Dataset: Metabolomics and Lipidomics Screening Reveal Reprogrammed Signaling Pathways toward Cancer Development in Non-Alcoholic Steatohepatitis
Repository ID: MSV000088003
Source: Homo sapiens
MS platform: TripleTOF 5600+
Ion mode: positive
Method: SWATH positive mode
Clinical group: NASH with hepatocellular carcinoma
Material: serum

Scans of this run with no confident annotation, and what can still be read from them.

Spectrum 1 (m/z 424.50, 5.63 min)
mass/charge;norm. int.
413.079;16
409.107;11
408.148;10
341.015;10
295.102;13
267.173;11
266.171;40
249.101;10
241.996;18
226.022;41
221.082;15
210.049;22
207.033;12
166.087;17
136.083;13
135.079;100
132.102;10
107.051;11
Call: Reads as siloxane background ion. This scan alone may not settle the call.

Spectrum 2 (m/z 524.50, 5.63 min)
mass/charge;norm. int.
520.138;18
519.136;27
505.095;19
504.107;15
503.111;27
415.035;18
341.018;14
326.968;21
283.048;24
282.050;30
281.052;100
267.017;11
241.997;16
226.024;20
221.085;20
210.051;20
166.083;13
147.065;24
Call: Reads as siloxane background ion.

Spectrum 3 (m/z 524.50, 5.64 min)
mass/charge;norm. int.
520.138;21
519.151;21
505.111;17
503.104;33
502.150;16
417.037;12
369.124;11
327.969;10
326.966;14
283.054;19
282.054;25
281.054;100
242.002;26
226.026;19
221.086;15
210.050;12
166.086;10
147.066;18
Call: Reads as siloxane background ion. This scan alone may not settle the call.

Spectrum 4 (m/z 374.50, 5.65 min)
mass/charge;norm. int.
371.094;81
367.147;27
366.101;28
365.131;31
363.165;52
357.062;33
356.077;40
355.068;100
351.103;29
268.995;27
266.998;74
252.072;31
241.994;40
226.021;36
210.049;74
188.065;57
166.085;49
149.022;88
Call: Reads as siloxane background ion. This scan alone may not settle the call.

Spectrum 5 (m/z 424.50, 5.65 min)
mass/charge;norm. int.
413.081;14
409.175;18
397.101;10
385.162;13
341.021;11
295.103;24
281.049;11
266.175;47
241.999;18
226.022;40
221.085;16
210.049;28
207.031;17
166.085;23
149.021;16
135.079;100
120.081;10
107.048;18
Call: Reads as siloxane background ion. This scan alone may not settle the call.

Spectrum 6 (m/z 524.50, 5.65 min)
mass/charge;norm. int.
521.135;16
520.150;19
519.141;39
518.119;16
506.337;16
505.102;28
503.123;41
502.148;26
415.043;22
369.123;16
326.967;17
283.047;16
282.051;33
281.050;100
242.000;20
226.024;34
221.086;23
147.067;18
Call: Reads as siloxane background ion. This scan alone may not settle the call.

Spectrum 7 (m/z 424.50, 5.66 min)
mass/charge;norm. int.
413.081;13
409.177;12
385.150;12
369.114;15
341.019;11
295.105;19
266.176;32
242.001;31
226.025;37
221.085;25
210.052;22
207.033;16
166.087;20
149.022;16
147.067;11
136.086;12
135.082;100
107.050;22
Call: Reads as siloxane background ion. This scan alone may not settle the call.

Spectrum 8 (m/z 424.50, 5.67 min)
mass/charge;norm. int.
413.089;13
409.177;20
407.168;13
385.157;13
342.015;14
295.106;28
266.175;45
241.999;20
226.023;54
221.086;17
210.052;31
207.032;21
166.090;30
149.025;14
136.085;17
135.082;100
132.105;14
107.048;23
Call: Reads as siloxane background ion. This scan alone may not settle the call.

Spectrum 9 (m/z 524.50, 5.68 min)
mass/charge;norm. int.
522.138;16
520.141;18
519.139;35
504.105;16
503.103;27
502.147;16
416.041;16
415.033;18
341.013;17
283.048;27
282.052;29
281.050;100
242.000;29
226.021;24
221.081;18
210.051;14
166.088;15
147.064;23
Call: Reads as siloxane background ion.

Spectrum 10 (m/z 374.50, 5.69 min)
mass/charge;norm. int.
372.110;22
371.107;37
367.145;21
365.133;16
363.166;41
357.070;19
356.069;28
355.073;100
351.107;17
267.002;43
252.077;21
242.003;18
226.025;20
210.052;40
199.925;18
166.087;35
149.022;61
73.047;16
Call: Reads as siloxane background ion. This scan alone may not settle the call.

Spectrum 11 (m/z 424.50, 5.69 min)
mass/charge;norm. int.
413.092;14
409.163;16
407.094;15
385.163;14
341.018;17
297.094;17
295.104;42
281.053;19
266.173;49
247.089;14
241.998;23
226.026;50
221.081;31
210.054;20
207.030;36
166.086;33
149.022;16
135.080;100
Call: Reads as siloxane background ion. This scan alone may not settle the call.

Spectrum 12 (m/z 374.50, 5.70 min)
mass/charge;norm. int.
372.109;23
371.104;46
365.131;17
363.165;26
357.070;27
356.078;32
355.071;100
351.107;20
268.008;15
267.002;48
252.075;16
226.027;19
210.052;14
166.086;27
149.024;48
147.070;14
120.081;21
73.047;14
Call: Reads as siloxane background ion. This scan alone may not settle the call.

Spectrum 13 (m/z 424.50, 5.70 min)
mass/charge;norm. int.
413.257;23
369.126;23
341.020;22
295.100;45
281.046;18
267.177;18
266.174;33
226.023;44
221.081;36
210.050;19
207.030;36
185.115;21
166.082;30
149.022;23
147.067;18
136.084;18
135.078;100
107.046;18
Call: Reads as siloxane background ion. This scan alone may not settle the call.

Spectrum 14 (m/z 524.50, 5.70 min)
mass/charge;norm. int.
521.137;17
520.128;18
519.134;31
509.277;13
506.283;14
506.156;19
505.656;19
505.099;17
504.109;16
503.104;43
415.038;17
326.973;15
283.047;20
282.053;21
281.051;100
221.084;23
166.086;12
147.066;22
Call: Reads as siloxane background ion.

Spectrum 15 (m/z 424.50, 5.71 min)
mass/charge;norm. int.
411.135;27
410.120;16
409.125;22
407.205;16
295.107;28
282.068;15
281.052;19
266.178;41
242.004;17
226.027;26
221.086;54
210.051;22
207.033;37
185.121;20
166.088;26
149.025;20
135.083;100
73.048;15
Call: Reads as siloxane background ion. This scan alone may not settle the call.

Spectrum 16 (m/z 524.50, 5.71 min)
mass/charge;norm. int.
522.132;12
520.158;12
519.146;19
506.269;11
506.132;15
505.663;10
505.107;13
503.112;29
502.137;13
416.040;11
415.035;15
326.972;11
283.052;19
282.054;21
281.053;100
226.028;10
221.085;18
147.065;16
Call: Reads as siloxane background ion. This scan alone may not settle the call.

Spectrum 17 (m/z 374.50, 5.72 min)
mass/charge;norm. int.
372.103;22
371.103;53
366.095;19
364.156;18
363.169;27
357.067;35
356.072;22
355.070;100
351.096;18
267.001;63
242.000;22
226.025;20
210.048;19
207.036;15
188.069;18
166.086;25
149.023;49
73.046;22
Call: Reads as siloxane background ion. This scan alone may not settle the call.

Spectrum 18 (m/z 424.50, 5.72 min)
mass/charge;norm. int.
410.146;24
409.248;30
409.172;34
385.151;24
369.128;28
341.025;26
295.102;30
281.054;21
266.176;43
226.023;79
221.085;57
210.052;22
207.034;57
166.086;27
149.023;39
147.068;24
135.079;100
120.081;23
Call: Reads as siloxane background ion. This scan alone may not settle the call.

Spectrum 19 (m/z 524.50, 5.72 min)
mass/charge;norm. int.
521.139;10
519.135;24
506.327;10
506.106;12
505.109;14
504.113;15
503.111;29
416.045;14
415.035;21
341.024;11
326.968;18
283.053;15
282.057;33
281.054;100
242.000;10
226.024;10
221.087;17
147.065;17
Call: Reads as siloxane background ion.

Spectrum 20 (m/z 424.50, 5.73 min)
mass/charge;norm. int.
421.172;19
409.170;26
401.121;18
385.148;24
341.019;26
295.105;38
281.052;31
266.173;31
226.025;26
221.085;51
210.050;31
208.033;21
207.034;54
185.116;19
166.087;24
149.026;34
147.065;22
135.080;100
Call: Reads as siloxane background ion. This scan alone may not settle the call.

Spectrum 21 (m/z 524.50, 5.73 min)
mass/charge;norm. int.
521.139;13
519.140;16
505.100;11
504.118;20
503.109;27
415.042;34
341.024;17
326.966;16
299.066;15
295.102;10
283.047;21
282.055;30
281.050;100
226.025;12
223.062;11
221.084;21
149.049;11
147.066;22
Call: Reads as siloxane background ion.

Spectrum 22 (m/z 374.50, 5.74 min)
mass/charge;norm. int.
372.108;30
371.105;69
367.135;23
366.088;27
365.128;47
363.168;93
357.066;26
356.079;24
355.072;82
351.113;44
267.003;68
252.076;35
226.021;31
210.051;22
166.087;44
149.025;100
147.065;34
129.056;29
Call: Reads as siloxane background ion. This scan alone may not settle the call.

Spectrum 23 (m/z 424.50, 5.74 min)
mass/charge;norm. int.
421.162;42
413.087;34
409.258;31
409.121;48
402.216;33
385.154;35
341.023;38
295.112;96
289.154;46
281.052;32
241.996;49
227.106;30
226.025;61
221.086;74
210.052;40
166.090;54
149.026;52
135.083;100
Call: Reads as siloxane background ion. This scan alone may not settle the call.

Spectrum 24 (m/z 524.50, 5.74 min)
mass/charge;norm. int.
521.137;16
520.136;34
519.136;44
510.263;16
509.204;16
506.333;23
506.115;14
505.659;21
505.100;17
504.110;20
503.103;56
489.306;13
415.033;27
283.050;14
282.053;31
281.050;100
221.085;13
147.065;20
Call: Reads as siloxane background ion. This scan alone may not settle the call.

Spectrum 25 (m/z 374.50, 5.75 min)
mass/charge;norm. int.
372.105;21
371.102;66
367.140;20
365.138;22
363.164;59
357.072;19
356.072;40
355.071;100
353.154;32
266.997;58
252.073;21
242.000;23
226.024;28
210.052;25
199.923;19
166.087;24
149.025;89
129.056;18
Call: Reads as siloxane background ion. This scan alone may not settle the call.
